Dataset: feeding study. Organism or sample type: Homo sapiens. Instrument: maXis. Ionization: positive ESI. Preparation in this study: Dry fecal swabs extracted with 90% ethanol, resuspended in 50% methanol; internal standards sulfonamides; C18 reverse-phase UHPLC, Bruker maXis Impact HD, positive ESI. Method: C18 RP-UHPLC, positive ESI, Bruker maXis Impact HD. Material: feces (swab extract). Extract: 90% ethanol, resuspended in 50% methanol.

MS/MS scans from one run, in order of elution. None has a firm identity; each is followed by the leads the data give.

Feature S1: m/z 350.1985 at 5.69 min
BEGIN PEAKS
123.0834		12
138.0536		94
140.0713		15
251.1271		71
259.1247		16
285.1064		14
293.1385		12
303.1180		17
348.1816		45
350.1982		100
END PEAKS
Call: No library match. Formula: undetermined. Fragments with one fitting formula: 140.0713 C7H10NO2+.

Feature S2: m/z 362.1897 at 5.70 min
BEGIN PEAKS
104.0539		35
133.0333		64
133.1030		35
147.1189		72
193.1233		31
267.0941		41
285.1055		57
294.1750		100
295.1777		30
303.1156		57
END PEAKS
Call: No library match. Formula: undetermined. Neutral losses: C3H9N to 303.1156.

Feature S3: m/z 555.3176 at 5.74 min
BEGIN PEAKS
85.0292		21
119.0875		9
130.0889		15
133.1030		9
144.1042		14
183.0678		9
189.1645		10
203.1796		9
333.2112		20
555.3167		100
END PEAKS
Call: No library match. Formula: undetermined. Fragments with one fitting formula: 85.0292 C4H5O2+.

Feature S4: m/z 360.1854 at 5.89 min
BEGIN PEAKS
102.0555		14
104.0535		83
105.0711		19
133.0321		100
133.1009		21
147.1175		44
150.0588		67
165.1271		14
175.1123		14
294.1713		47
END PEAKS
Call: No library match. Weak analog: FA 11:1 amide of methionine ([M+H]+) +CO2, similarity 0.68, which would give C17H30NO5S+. Ranked ion formulas (unconfirmed): C17H30NO5S+ (score 0.11, explains 89%). Fragments with one fitting formula: 147.1175 C11H15+, 133.1009 C10H13+, 102.0555 C4H8NO2+.

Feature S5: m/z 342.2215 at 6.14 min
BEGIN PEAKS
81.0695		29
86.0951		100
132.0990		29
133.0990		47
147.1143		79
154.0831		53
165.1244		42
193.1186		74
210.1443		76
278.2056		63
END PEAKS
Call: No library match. Formula: undetermined. Neutral losses: CH2O2 + H2O to 278.2056. Fragments with one fitting formula: 86.0951 C5H12N+, 81.0695 C6H9+.

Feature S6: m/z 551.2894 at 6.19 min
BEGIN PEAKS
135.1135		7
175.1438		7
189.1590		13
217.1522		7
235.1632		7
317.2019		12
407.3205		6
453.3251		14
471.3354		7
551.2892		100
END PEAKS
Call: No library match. Formula: undetermined.

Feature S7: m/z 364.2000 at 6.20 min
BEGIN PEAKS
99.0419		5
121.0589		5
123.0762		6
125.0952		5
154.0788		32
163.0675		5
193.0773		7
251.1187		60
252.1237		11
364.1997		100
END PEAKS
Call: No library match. Formula: undetermined.

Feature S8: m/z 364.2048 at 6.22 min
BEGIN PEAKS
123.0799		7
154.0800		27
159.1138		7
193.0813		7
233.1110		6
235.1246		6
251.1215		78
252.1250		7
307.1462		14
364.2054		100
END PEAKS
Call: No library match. Formula: undetermined.
